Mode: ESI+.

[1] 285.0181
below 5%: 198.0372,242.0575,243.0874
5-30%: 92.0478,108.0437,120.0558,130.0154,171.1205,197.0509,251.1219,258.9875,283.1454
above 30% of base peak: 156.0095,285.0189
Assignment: Tentative formulas, best first: C12H11Cl2N2O2+ (45% of fragment height). tR 2.8 min.

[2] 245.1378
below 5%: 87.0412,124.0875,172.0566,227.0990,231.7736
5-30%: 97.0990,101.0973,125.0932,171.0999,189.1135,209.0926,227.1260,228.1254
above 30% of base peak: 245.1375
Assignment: Tentative composition C12H21O5+. tR 3.0 min.

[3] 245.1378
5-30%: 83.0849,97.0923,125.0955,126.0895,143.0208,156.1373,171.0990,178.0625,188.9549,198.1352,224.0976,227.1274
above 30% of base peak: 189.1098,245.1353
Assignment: Mass differences fit H2O to 227.1274, C6H10O5 to 83.0849. Low-mass fragments fit 83.0849 C6H11+. tR 3.0 min.

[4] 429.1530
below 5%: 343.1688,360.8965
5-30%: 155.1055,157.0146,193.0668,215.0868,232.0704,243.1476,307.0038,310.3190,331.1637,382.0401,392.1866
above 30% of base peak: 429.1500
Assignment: Tentative composition C21H26NaO8+. A better scan would help confirm this. tR 3.2 min.

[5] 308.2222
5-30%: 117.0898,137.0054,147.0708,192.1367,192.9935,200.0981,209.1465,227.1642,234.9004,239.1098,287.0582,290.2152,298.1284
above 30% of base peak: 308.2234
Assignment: Tentative composition C18H30NO3+. tR 3.8 min.

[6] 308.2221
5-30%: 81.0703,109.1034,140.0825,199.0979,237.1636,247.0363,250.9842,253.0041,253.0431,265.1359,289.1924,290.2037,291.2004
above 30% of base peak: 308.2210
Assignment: Tentative composition C18H30NO3+. tR 3.8 min.

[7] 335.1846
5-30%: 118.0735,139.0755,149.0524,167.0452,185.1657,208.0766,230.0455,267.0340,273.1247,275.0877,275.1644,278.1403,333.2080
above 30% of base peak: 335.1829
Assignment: The ion is C19H27O5+. A better scan would help confirm this. tR 3.8 min.

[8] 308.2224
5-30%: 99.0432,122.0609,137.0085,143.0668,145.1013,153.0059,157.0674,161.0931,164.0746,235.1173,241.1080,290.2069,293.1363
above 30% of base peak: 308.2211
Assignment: Tentative composition C18H30NO3+. tR 3.8 min.

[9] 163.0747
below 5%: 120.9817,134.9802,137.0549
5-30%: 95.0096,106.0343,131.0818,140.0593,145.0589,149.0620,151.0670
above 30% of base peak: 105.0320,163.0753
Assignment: The ion is C10H11O2+. A better scan would help confirm this. Much of the strong signal is not assigned to this ion. tR 3.9 min.

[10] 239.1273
below 5%: 79.0544,98.9746,124.0808,208.0814,219.9950,223.1614,239.1235
5-30%: 106.0344,107.0733,164.0790
above 30% of base peak: 105.0320,163.0744 [C10H11O2+]
Assignment: C13H19O4+; most likely C13H18O4 as [M+H]+. No structure assigned. Likely class: Benzene and substituted derivatives. A better scan would help confirm this. (p = 0.81). tR 4.0 min.
Chance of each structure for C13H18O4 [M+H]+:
- 3-(3-hydroxypropoxy)propyl benzoate, O=C(OCCCOCCCO)c1ccccc1 12%
- 1-(2-hydroxypropoxy)propan-2-yl benzoate, CC(O)COCC(C)OC(=O)c1ccccc1 6%
- 1-(1-hydroxypropan-2-yloxy)propan-2-yl benzoate, CC(CO)OCC(C)OC(=O)c1ccccc1 5%
- 2-(2-hydroxypropoxy)propyl benzoate, CC(O)COC(C)COC(=O)c1ccccc1 4%
- not listed 73%

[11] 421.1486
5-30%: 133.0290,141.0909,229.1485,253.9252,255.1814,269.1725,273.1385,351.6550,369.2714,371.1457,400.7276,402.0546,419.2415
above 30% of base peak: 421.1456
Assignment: Low-mass fragments fit 141.0909 C8H13O2+. tR 4.0 min.

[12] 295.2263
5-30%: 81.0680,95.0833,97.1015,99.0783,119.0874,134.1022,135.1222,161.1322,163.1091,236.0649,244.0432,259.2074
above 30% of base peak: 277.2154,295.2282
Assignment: The ion is C18H31O3+. tR 4.1 min.

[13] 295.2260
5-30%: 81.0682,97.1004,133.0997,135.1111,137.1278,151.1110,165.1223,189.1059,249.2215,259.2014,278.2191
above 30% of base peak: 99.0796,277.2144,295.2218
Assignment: Mass differences fit H2O to 277.2144. Tentative formulas, best first: C18H31O3+ (37% of fragment height). The first would be C18H30O3 as [M+H]+. If C18H31O3+: fragment formulas: 277.2144 C18H29O2+, 249.2215 C17H29O+, 151.1110 C10H15O+, 99.0796 C6H11O+, 97.1004 C7H13+. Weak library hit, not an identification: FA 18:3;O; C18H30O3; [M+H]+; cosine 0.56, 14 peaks. tR 4.1 min.

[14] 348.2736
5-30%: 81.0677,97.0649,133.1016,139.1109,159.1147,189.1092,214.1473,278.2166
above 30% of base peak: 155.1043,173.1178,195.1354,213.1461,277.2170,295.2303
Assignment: C18H38NO5+; most likely C18H34O5 as [M+NH4]+. No structure assigned. Much of the strong signal is not assigned to this ion. tR 4.1 min.

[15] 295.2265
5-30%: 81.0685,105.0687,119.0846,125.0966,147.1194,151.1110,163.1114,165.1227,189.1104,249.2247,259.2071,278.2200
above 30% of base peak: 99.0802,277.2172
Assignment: Tentative formulas, best first: C18H31O3+ (52% of fragment height). If C18H31O3+: assigned ions: 277.2172 C18H29O2+, 163.1114 C11H15O+, 151.1110 C10H15O+, 125.0966 C8H13O+, 119.0846 C9H11+, 105.0687 C8H9+, 99.0802 C6H11O+. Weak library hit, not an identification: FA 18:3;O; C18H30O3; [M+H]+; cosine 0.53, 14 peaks. tR 4.2 min.

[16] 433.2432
5-30%: 117.0712,125.0978,171.0970,175.1064,246.1449,275.1829,375.1303,397.2323,416.2290,423.2162,431.2446
above 30% of base peak: 227.1243,245.1370 [C12H21O5+],415.2330 [C21H35O8+]
Assignment: Tentative composition C21H37O9+. tR 4.3 min.

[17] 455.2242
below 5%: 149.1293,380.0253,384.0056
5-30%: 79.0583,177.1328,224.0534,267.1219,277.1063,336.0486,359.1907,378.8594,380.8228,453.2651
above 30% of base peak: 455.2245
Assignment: The ion is C21H36NaO9+. Another ion of the same compound would help confirm this. tR 4.3 min.

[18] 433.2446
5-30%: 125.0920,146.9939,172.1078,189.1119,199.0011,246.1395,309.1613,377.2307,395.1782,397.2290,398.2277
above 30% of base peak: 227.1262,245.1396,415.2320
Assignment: Tentative composition C21H37O9+. A better scan would help confirm this. tR 4.3 min.

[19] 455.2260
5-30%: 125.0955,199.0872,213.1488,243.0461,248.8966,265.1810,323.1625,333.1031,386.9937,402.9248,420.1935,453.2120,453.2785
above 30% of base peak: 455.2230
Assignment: The ion is C21H36NaO9+. Another ion of the same compound would help confirm this. tR 4.3 min.

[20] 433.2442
below 5%: 153.0898 [C9H13O2+],228.1333,233.1067,258.0988,317.1086,417.2386
5-30%: 125.0943,189.1124 [C9H17O4+],246.1418,416.2343
above 30% of base peak: 227.1272 [C12H19O4+],245.1386 [C12H21O5+],397.2188 [C21H33O7+],415.2357
Assignment: The ion is C21H37O9+. Likely class: Glycerolipids. A better scan would help confirm this. (p = 0.90). tR 4.3 min.

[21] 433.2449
5-30%: 125.0952 [C8H13O+],171.0991,189.1129 [C9H17O4+],213.0832,228.1254,246.1459,247.1391,397.2213 [C21H33O7+],398.2257,416.2339,431.2631
above 30% of base peak: 227.1262 [C12H19O4+],245.1359,415.2332 [C21H35O8+]
Assignment: Tentative composition C21H37O9+. tR 4.3 min.

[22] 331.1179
5-30%: 119.0860 [C9H11+],122.0324,138.1001,150.0325,150.0609,158.1253,160.0853,177.9991,193.1550,227.1153,329.1785
above 30% of base peak: 121.0279 [C7H5O2+],149.0587 [C9H9O2+],165.0540 [C9H9O3+]
Assignment: C18H19O6+; most likely C18H18O6 as [M+H]+. No structure assigned. Likely class: Benzene and substituted derivatives. A better scan would help confirm this. (p = 0.93). tR 4.6 min.
Chance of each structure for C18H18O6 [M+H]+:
- O=C(OCCOCCOC(=O)c1ccc(O)cc1)c1ccccc1 (in silico) 15%
- O=C(OCCOCCOC(=O)c1ccccc1O)c1ccccc1 (in silico) 6%
- not listed 79%

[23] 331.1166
5-30%: 121.0266,123.0189,128.9863,131.0896,143.0683,150.0618,165.1294,177.0923,183.0839,276.0592,297.2064,301.0778
above 30% of base peak: 149.0569,165.0548 [C9H9O3+]
Assignment: C18H19O6+; most likely C18H18O6 as [M+H]+. No structure assigned. Likely class: Benzene and substituted derivatives. A better scan would help confirm this. (p = 0.90). tR 4.6 min.
Chance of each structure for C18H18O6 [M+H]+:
- O=C(OCCOCCOC(=O)c1ccc(O)cc1)c1ccccc1 (in silico) 14%
- O=C(OCCOCCOC(=O)c1ccccc1O)c1ccccc1 (in silico) 5%
- not listed 81%

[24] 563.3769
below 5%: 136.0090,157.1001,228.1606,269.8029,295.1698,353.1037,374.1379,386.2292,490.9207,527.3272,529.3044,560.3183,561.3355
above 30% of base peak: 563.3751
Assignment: The ion is C27H56NaO10+. Another ion of the same compound would help confirm this. tR 4.7 min.

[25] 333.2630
5-30%: 81.0690 [C6H9+],95.0833,113.0945,121.0995,133.1030,139.1122 [C9H15O+],183.1421,187.1316 [C10H19O3+],203.1235,243.2100 [C18H27+],251.2334,280.2370,297.2384
above 30% of base peak: 279.2322 [C18H31O2+]
Assignment: C18H37O5+; most likely C18H36O5 as [M+H]+. No structure assigned. A better scan would help confirm this. (p = 0.70). tR 4.8 min.
Chance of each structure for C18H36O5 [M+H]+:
- Isophloionolic acid, O=C(O)CCCCCCCC(O)C(O)CCCCCCCCO 8%
- 9,10,12-trihydroxyoctadecanoic acid, CCCCCCC(O)CC(O)C(O)CCCCCCCC(=O)O 4%
- 9,10,13-trihydroxystearic acid, CCCCCC(O)CCC(O)C(O)CCCCCCCC(=O)O 3%
- not listed 85%

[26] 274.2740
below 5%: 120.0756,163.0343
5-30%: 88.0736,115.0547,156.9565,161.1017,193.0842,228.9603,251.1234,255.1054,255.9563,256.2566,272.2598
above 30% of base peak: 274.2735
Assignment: Tentative composition C16H36NO2+. tR 4.8 min.

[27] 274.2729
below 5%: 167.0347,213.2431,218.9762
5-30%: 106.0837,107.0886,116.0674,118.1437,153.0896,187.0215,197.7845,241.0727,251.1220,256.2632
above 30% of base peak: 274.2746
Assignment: Tentative composition C16H36NO2+. tR 4.8 min.

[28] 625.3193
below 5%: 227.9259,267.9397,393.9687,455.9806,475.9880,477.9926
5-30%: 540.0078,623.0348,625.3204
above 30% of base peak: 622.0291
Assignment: The ion is C30H50NaO12+. Another ion of the same compound would help confirm this. Much of the strong signal is not assigned to this ion. tR 5.2 min.

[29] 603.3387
5-30%: 125.0944,153.0904 [C9H13O2+],398.2264,416.2401 [C21H36O8+•],549.3099,568.3275,586.3354 [C30H50O11+•]
above 30% of base peak: 171.1034,189.1106 [C9H17O4+],227.1265 [C12H19O4+],397.2225 [C21H33O7+],415.2297 [C21H35O8+],567.3141 [C30H47O10+],585.3267 [C30H49O11+]
Assignment: Tentative composition C30H51O12+. tR 5.2 min.

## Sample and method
Organism or sample type: Homo sapiens
Acquired on: maXis impact HD
Material: stool (fecal swab)
Extract: 90% ethanol-water
Method: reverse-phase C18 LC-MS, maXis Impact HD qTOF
Title: American Gut Phase 1 - Metabolomics
Keywords: human, stool, fecal, metabolome
